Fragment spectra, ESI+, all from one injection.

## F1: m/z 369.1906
#1 327.0778	502
#2 293.1382	920 "C16H21O5+ (C3H8O2 lost)"
#3 283.1044	55
#4 282.1017	49
#5 281.1019	31
#6 253.1070	999 "C13H17O5+"
#7 207.0653	148 "C11H11O4+"
#8 189.0544	207 "C11H9O3+"
#9 167.0335	138 "C8H7O4+"
#10 149.0231	320 "C8H5O3+"
#11 145.1000	45 "C11H13+"
#12 109.1004	68 "C8H13+"
#13 83.0484	23
#14 69.0693	43 "C5H9+"
Interpretation: Ion C19H29O7+, likely [M+H]+ of C19H28O7; structure open. (p = 0.81). Eluted at 12.7 min.

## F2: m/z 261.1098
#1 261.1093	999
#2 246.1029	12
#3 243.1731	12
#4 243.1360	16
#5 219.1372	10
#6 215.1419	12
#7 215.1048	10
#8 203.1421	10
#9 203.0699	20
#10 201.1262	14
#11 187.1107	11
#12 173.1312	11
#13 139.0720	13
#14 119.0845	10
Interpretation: Best ion formula, uncertain: C13H18NaO4+. This scan alone may not settle the call. Eluted at 11.7 min.

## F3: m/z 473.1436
#1 473.1436	141 "C24H25O10+ precursor"
#2 430.1211	72
#3 429.1176	386 "C22H21O9+ (C2H4O lost)"
#4 386.0947	144
#5 385.0915	841 "C20H17O8+ (C4H8O2 lost)"
#6 360.0790	62
#7 359.0759	451 "C18H15O8+"
#8 342.0685	97
#9 341.0653	623 "C18H13O7+"
#10 194.0527	51
#11 193.0494	703 "C10H9O4+"
#12 175.0388	167 "C10H7O3+"
#13 150.0264	63
#14 149.0232	999 "C8H5O3+"
Interpretation: Tentatively O=C1OCCOCCOC(=O)c2cccc(c2)C(=O)OCCOCCOC(=O)c2cccc1c2 or a related isomer (C24H24O10, [M+H]+). Class: Carboxylic acids and derivatives. (p = 0.52). Eluted at 11.9 min.
Chance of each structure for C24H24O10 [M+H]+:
O=C1OCCOCCOC(=O)c2ccc(cc2)C(=O)OCCOCCOC(=O)c2ccc1cc2 0.30
O=C1OCCOCCOC(=O)c2cccc(c2)C(=O)OCCOCCOC(=O)c2cccc1c2 0.10
O=C1OCCOCCOC(=O)c2ccccc2C(=O)OCCOCCOC(=O)c2ccccc21 0.05
something else 0.55

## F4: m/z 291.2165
#1 273.1862	48
#2 206.1180	56
#3 158.9780	46
#4 157.1222	226 "C9H17O2+"
#5 117.0907	78 "C6H13O2+"
#6 115.0752	427 "C6H11O2+"
#7 101.0964	36
#8 99.0802	215 "C6H11O+"
#9 97.0644	140 "C6H9O+"
#10 81.0696	227 "C6H9+"
#11 75.0439	83 "C3H7O2+"
#12 69.0697	48 "C5H9+"
#13 59.0489	398 "C3H7O+"
#14 57.0333	999 "C3H5O+"
Interpretation: Tentatively C=CCOCC(C)OCC(C)OCC(C)OCC(C)O or a related isomer (C15H30O5, [M+H]+). (p = 0.51). Eluted at 11.6 min.
Chance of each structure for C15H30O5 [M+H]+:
C=CCOCC(C)OCC(C)OCC(C)OCC(C)O 0.40
2-[2-[2-(2-prop-2-enoxypropoxy)propoxy]propoxy]propan-1-ol, C=CCOC(C)COC(C)COC(C)COC(C)CO 0.18
something else 0.42

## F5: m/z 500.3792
#1 233.1752	23
#2 175.1329	101 "C9H19O3+"
#3 135.1013	25
#4 117.0909	724 "C6H13O2+"
#5 115.0752	83 "C6H11O2+"
#6 101.0956	23
#7 99.0803	51 "C6H11O+"
#8 97.0644	24
#9 59.0489	999 "C3H7O+"
#10 57.0333	45 "C3H5O+"
Interpretation: Likely PPG (8), CC(O)COC(C)COC(C)COC(C)COC(C)COC(C)COC(C)COC(C)CO (C24H50O9, [M+NH4]+). Class: Organooxygen compounds. (p = 0.72). Eluted at 12.7 min.
Chance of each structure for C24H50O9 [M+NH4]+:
PPG (8), CC(O)COC(C)COC(C)COC(C)COC(C)COC(C)COC(C)COC(C)CO 0.72
CC(O)COC(C)COC(C)COC(C)COCC(C)OCC(C)OCC(C)OCC(C)O 0.06
something else 0.22

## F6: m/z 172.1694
#1 172.1695	999 "C10H22NO+ precursor"
#2 130.1589	107 "C8H20N+ (C2H2O lost)"
#3 116.1068	121 "C6H14NO+ from *N(CCCC)C(C)=O"
#4 60.0442	12 "C2H6NO+"
Interpretation: Likely N,N-Dibutylacetamide, CCCCN(CCCC)C(C)=O (C10H21NO, [M+H]+). (p = 0.71). Eluted at 13.1 min.
Chance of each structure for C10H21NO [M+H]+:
N,N-Dibutylacetamide, CCCCN(CCCC)C(C)=O 0.71
something else 0.29

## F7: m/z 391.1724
#1 391.1719	999 "C19H28NaO7+ precursor"
#2 320.3687	12
#3 305.0984	23 "C14H18NaO6+ (C5H10O lost)"
#4 299.8204	14
#5 256.8668	18
#6 182.8326	16
#7 162.1504	13
#8 151.1117	14 "C10H15O+"
#9 149.0232	181 "C8H5O3+"
#10 133.1009	21 "C10H13+"
#11 82.9230	13
#12 75.0662	15
#13 71.0144	13
#14 70.9314	12
Interpretation: Best ion formula, uncertain: C19H28NaO7+. (p = 0.64). Eluted at 12.7 min.

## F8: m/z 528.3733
#1 175.0959	24
#2 135.0652	26
#3 117.0907	40 "C6H13O2+"
#4 117.0543	999 "C5H9O3+"
#5 77.0594	42 "C3H9O2+"
#6 59.0488	306 "C3H7O+"
Interpretation: Ion C25H54NO10+, likely [M+NH4]+ of C25H50O10; structure open. (p = 0.89). Eluted at 12.0 min.

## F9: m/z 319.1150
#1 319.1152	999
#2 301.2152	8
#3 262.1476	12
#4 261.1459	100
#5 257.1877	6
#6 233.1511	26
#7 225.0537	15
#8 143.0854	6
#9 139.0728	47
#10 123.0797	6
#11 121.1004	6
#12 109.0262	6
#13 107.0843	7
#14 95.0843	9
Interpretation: Best ion formula, uncertain: C15H20NaO6+. Eluted at 12.3 min.

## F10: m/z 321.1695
#1 321.1693	85 "C18H25O5+ precursor"
#2 281.1017	130
#3 235.0961	199 "C13H15O4+ (C5H10O lost)"
#4 217.0855	29
#5 207.0652	55 "C11H11O4+"
#6 199.0746	32
#7 189.0543	75 "C11H9O3+"
#8 167.0337	32
#9 149.0231	999 "C8H5O3+"
#10 87.0802	21
#11 69.0696	66 "C5H9+"
Interpretation: Best ion formula, uncertain: C18H25O5+. (p = 0.83). Eluted at 12.8 min.
Chance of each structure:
bis(3-hydroxy-2,2-dimethylpropyl) benzene-1,2-dicarboxylate, CC(C)(CO)COC(=O)c1ccccc1C(=O)OCC(C)(C)CO as [M+H-H2O]+ 0.06
O=C1OCCCCCOCCCCCOC(=O)c2ccccc21 as [M+H]+ (in silico) 0.04
something else 0.90

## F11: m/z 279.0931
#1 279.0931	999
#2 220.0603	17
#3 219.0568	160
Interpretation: Best ion formula, uncertain: C18H16OP+. This scan alone may not settle the call. Eluted at 13.4 min.

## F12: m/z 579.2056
#1 579.2040	344 "C26H36NaO13+ precursor"
#2 464.1242	104
#3 463.1207	489 "C20H24NaO11+"
#4 430.1222	93
#5 429.1176	138
#6 385.0917	141
#7 375.1406	183 "C18H24NaO7+"
#8 325.1254	296 "C14H22NaO7+"
#9 282.1055	137
#10 281.1018	350 "C14H17O6+"
#11 227.0525	999 "C8H12NaO6+"
#12 193.0494	177 "C10H9O4+"
#13 149.0232	176 "C8H5O3+"
#14 129.0520	121 "C4H10NaO3+"
Interpretation: Ion C26H36NaO13+, likely [M+Na]+ of C26H36O13; structure open. This scan alone may not settle the call. (p = 0.81). Eluted at 12.2 min.

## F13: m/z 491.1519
#1 491.1482	580 "C22H28NaO11+ precursor"
#2 442.9663	53
#3 421.5009	57
#4 393.1525	102 "C18H26NaO8+ (C4H2O3 lost)"
#5 375.1408	999 "C18H24NaO7+"
#6 316.1999	97
#7 315.1954	102
#8 293.8603	50
#9 277.0679	570 "C12H14NaO6+"
#10 214.0687	83
#11 203.2123	50
#12 197.2196	68
#13 193.0489	119 "C10H9O4+"
#14 185.2304	75
Interpretation: Ion C22H28NaO11+, likely [M+Na]+ of C22H28O11; structure open. (p = 0.78). Eluted at 12.4 min.

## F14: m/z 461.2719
#1 461.2725	540 "C21H42NaO9+ precursor"
#2 390.2548	187
#3 389.2513	999 "C18H38NaO7+ (C3H4O2 lost)"
Interpretation: Ion C21H42NaO9+, likely [M+Na]+ of C21H42O9; structure open. (p = 0.78). Eluted at 11.7 min.
Chance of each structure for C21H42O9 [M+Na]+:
CC(O)COC(C)COC(C)COC(C)COC(C)COC(C)COCCC(=O)O 0.24
CC(O)COC(C)COC(C)COC(C)COC(C)COC(C)COC(C)C(=O)O (in silico) 0.11
something else 0.65

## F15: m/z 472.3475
#1 217.1431	174 "C11H21O4+"
#2 159.1014	600 "C8H15O3+"
#3 141.0909	183 "C8H13O2+"
#4 117.0908	127 "C6H13O2+"
#5 117.0545	139 "C5H9O3+"
#6 115.0752	135 "C6H11O2+"
#7 101.0594	999 "C5H9O2+"
#8 99.0800	48 "C6H11O+"
#9 99.0438	52 "C5H7O2+"
#10 83.0489	402 "C5H7O+"
#11 73.0645	77 "C4H9O+"
#12 71.0488	46 "C4H7O+"
#13 59.0489	221 "C3H7O+"
#14 55.0540	47 "C4H7+"
Interpretation: Best ion formula, uncertain: C22H50NO9+. (p = 0.53). Eluted at 13.2 min.

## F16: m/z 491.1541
#1 473.1443	86 "C24H25O10+ (H2O lost)"
#2 429.1175	252 "C22H21O9+ (C2H6O2 lost)"
#3 385.0915	369 "C20H17O8+"
#4 359.0759	139 "C18H15O8+"
#5 341.0653	349 "C18H13O7+"
#6 282.1052	37
#7 281.1018	720 "C14H17O6+"
#8 255.0863	45 "C12H15O6+"
#9 227.0524	73
#10 194.0530	39
#11 193.0494	999 "C10H9O4+"
#12 175.0391	39
#13 150.0264	28
#14 149.0232	924 "C8H5O3+"
Interpretation: Tentatively O=C(OCCO)c1ccc(C(=O)OCCOC(=O)c2ccc(C(=O)OCCOCCO)cc2)cc1 or a related isomer (C24H26O11, [M+H]+). Class: Carboxylic acids and derivatives. (p = 0.52). Eluted at 11.9 min.
Chance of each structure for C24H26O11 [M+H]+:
O=C(OCCO)c1ccc(C(=O)OCCOC(=O)c2ccc(C(=O)OCCOCCO)cc2)cc1 0.24
something else 0.76

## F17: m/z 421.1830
#1 421.1833	999 "C20H30NaO8+ precursor"
#2 306.1029	79
#3 305.0996	550 "C14H18NaO6+"
#4 261.1122	165 "C15H17O4+"
#5 255.0862	45 "C12H15O6+"
#6 218.0895	32
#7 217.0859	316 "C13H13O3+"
#8 207.0650	29
#9 194.0527	72
#10 193.0495	939 "C10H9O4+"
#11 149.0233	351 "C8H5O3+"
#12 143.0339	49 "C6H7O4+"
#13 139.0731	24
#14 69.0697	60 "C5H9+"
Interpretation: Ion C20H30NaO8+, likely [M+Na]+ of C20H30O8; structure open. Class: Benzene and substituted derivatives. (p = 0.85). Eluted at 12.4 min.
Chance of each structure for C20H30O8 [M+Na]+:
bis[2-(2-ethoxyethoxy)ethyl] benzene-1,2-dicarboxylate, CCOCCOCCOC(=O)c1ccccc1C(=O)OCCOCCOCC 0.17
bis[2-(2-ethoxyethoxy)ethyl] benzene-1,3-dicarboxylate, CCOCCOCCOC(=O)c1cccc(C(=O)OCCOCCOCC)c1 0.09
bis[2-(2-ethoxyethoxy)ethyl] benzene-1,4-dicarboxylate, CCOCCOCCOC(=O)c1ccc(C(=O)OCCOCCOCC)cc1 0.08
bis[1-(1-ethoxyethoxy)ethyl] benzene-1,4-dicarboxylate, CCOC(C)OC(C)OC(=O)c1ccc(C(=O)OC(C)OC(C)OCC)cc1 0.05
bis[2,2-bis(hydroxymethyl)butyl] benzene-1,4-dicarboxylate, CCC(CO)(CO)COC(=O)c1ccc(C(=O)OCC(CC)(CO)CO)cc1 0.04
something else 0.57

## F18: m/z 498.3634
#1 175.1324	63 "C9H19O3+"
#2 149.0222	36
#3 133.0848	27
#4 117.0908	473 "C6H13O2+"
#5 115.0751	999 "C6H11O2+"
#6 101.0948	25
#7 99.0800	53 "C6H11O+"
#8 97.0645	246 "C6H9O+"
#9 89.0588	27
#10 87.0796	24
#11 75.0437	62 "C3H7O2+"
#12 69.0693	33
#13 59.0489	928 "C3H7O+"
#14 57.0333	88 "C3H5O+"
Interpretation: Ion C24H52NO9+, likely [M+NH4]+ of C24H48O9; structure open. Class: Organooxygen compounds. (p = 0.87). Eluted at 13.3 min.

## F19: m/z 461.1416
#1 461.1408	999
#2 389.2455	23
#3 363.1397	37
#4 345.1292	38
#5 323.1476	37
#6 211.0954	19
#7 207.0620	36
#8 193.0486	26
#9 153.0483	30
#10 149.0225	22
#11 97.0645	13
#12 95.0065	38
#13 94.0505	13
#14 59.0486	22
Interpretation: Best ion formula, uncertain: C21H26NaO10+. Eluted at 13.1 min.

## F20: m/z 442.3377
#1 175.1327	110 "C9H19O3+"
#2 135.1019	28
#3 117.0909	789 "C6H13O2+"
#4 115.0753	64 "C6H11O2+"
#5 101.0959	33
#6 99.0800	29
#7 59.0489	999 "C3H7O+"
#8 57.0333	59 "C3H5O+"
Interpretation: Likely PPG (7), CC(O)COC(C)COC(C)COC(C)COC(C)COC(C)COC(C)CO (C21H44O8, [M+NH4]+). (p = 0.85). Eluted at 11.4 min.
Chance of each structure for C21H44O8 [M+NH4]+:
PPG (7), CC(O)COC(C)COC(C)COC(C)COC(C)COC(C)COC(C)CO 0.85
CC(O)COCC(C)OCC(C)OCC(C)OCC(C)OCC(C)OCC(C)O 0.03
something else 0.12

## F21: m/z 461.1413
#1 461.1414	623 "C21H26NaO10+ precursor"
#2 389.2496	346
#3 388.2383	348
#4 387.2358	70
#5 364.1444	76
#6 363.1411	999 "C17H24NaO7+ (C4H2O3 lost)"
#7 345.1303	114 "C17H22NaO6+"
#8 323.1486	189 "C17H23O6+"
#9 277.0671	41 "C12H14NaO6+"
#10 261.1123	24
#11 255.0859	92 "C12H15O6+"
#12 217.0855	83 "C13H13O3+"
#13 193.0493	113 "C10H9O4+"
#14 149.0234	39
Interpretation: Ion C21H26NaO10+, likely [M+Na]+ of C21H26O10; structure open. (p = 0.87). Eluted at 12.1 min.

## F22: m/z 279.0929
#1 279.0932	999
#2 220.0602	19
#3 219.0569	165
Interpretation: Best ion formula, uncertain: C18H16OP+. This scan alone may not settle the call. Eluted at 13.4 min.

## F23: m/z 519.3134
#1 519.3140	568 "C24H48NaO10+ precursor"
#2 448.2963	214
#3 447.2929	999 "C21H44NaO8+ (C3H4O2 lost)"
Interpretation: Ion C24H48NaO10+, likely [M+Na]+ of C24H48O10; structure open. Class: Carboxylic acids and derivatives. (p = 0.85). Eluted at 13.1 min.
Chance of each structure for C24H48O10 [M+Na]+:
CC(O)COC(C)COC(C)COC(C)COC(C)COC(C)COC(C)COCCC(=O)O 0.22
CC(O)COC(C)COC(C)COC(C)COC(C)COC(C)COC(C)COC(C)C(=O)O (in silico) 0.04
CCCCCCCOCCOCCOCCOCCOCCOCCOCCOCCC(=O)O 0.03
CC(CO)OCC(C)OCC(C)OCC(C)OCC(C)OCC(C)OCC(C)OCCC(=O)O (in silico) 0.03
something else 0.68

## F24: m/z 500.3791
#1 175.1329	63 "C9H19O3+"
#2 159.1005	56 "C8H15O3+"
#3 141.0894	26
#4 117.0909	576 "C6H13O2+"
#5 117.0538	39
#6 115.0752	178 "C6H11O2+"
#7 101.0954	29
#8 101.0593	127 "C5H9O2+"
#9 99.0798	70 "C6H11O+"
#10 97.0641	40 "C6H9O+"
#11 83.0485	45 "C5H7O+"
#12 59.0489	999 "C3H7O+"
#13 57.0332	84 "C3H5O+"
Interpretation: Likely PPG (8), CC(O)COC(C)COC(C)COC(C)COC(C)COC(C)COC(C)COC(C)CO (C24H50O9, [M+NH4]+). (p = 0.70). Eluted at 13.1 min.
Chance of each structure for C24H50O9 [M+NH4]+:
PPG (8), CC(O)COC(C)COC(C)COC(C)COC(C)COC(C)COC(C)COC(C)CO 0.70
CC(O)COC(C)COC(C)COC(C)COCC(C)OCC(C)OCC(C)OCC(C)O 0.06
something else 0.24

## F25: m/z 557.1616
#1 557.1611	999 "C26H30NaO12+ precursor"
#2 441.1340	175
#3 325.1239	225
#4 295.1149	216 "C13H20NaO6+"
#5 281.1017	629 "C14H17O6+"
#6 255.0842	214 "C10H16NaO6+"
#7 237.0751	145 "C12H13O5+"
#8 227.0516	168 "C8H12NaO6+"
#9 193.0491	802 "C10H9O4+"
#10 149.0226	232 "C8H5O3+"
#11 115.0743	166 "C6H11O2+"
#12 89.0588	139 "C4H9O2+"
#13 75.0434	185 "C3H7O2+"
#14 59.0487	226 "C3H7O+"
Interpretation: Best ion formula, uncertain: C26H30NaO12+. (p = 0.53). Eluted at 11.9 min.

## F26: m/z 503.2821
#1 503.2818	999 "C23H44NaO10+ precursor"
#2 446.2801	39
#3 445.2770	233 "C21H42NaO8+ (C2H2O2 lost)"
#4 429.2444	13 "C20H38NaO8+ (C3H6O2 lost)"
#5 387.2356	27 "C18H36NaO7+"
#6 371.2028	14 "C17H32NaO7+"
#7 329.1921	15 "C15H30NaO6+"
#8 313.1625	7
#9 271.1522	10 "C12H24NaO5+"
#10 230.0760	15
#11 213.0734	21 "C8H14NaO5+"
#12 155.0313	11 "C5H8NaO4+"
Interpretation: Best ion formula, uncertain: C23H44NaO10+. (p = 0.69). Eluted at 12.4 min.

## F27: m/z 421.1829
#1 421.1830	999 "C20H30NaO8+ precursor"
#2 416.8187	6
#3 389.1893	7
#4 305.0993	261 "C14H18NaO6+"
#5 291.1613	10
#6 261.1111	6
#7 217.0854	5
#8 193.0493	123 "C10H9O4+"
#9 161.0593	6
#10 151.0747	8
#11 149.0231	55 "C8H5O3+"
#12 143.0329	12 "C6H7O4+"
#13 139.0730	9
#14 69.0699	9
Interpretation: Ion C20H30NaO8+, likely [M+Na]+ of C20H30O8; structure open. Class: Benzene and substituted derivatives. (p = 0.84). Eluted at 12.0 min.
Chance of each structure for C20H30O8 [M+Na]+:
bis[2-(2-ethoxyethoxy)ethyl] benzene-1,2-dicarboxylate, CCOCCOCCOC(=O)c1ccccc1C(=O)OCCOCCOCC 0.24
bis[2-(2-ethoxyethoxy)ethyl] benzene-1,3-dicarboxylate, CCOCCOCCOC(=O)c1cccc(C(=O)OCCOCCOCC)c1 0.06
bis[2-(2-ethoxyethoxy)ethyl] benzene-1,4-dicarboxylate, CCOCCOCCOC(=O)c1ccc(C(=O)OCCOCCOCC)cc1 0.05
bis[1-(1-ethoxyethoxy)ethyl] benzene-1,4-dicarboxylate, CCOC(C)OC(C)OC(=O)c1ccc(C(=O)OC(C)OC(C)OCC)cc1 0.04
CC(O)COCC(C)OC(=O)c1ccc(C(=O)OC(C)COCC(C)O)cc1 0.04
something else 0.57

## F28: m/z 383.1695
#1 293.1382	262 "C16H21O5+ (C3H6O3 lost)"
#2 253.1069	561 "C13H17O5+"
#3 207.0652	181 "C11H11O4+"
#4 185.0443	113 "C8H9O5+"
#5 167.0338	999 "C8H7O4+"
#6 159.1019	41 "C8H15O3+"
#7 149.0233	759 "C8H5O3+"
#8 131.0704	104 "C6H11O3+"
#9 102.0628	38
#10 101.0595	125 "C5H9O2+"
#11 83.0489	39
#12 79.0538	56 "C6H7+"
#13 69.0696	62 "C5H9+"
#14 59.0489	170 "C3H7O+"
Interpretation: Ion C19H27O8+, likely [M+H]+ of C19H26O8; structure open. Class: Benzene and substituted derivatives. (p = 0.74). Eluted at 13.3 min.

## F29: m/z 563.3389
#1 563.3399	999 "C26H52NaO11+ precursor"
#2 507.3395	9
#3 506.3376	52
#4 505.3348	205 "C24H50NaO9+ (C2H2O2 lost)"
#5 487.2856	10
#6 448.2964	7
#7 447.2936	25
#8 430.2480	6
#9 429.2446	21 "C20H38NaO8+"
#10 389.2508	14 "C18H38NaO7+"
#11 371.2039	30 "C17H32NaO7+"
#12 331.2086	13 "C15H32NaO6+"
#13 313.1618	9 "C14H26NaO6+"
#14 273.1668	7
Interpretation: Ion C26H52NaO11+, likely [M+Na]+ of C26H52O11; structure open. (p = 0.81). Eluted at 13.4 min.
Chance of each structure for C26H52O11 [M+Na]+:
CC(O)COC(C)COC(C)COC(C)COC(C)COC(C)COC(C)COC(C)COCC(=O)O (in silico) 0.09
CC(CO)OCC(C)OCC(C)OCC(C)OCC(C)OCC(C)OCC(C)OCC(C)OCC(=O)O (in silico) 0.06
something else 0.85

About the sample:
Source given for the study: environmental samples
Instrument: Q Exactive
Study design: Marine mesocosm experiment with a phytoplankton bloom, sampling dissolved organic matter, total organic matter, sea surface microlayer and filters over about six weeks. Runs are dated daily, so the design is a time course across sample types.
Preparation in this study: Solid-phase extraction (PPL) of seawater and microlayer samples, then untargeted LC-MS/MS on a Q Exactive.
Sample: material: filter; setting: seaspray mesocosm; extract: solid-phase extraction (PPL)
Project: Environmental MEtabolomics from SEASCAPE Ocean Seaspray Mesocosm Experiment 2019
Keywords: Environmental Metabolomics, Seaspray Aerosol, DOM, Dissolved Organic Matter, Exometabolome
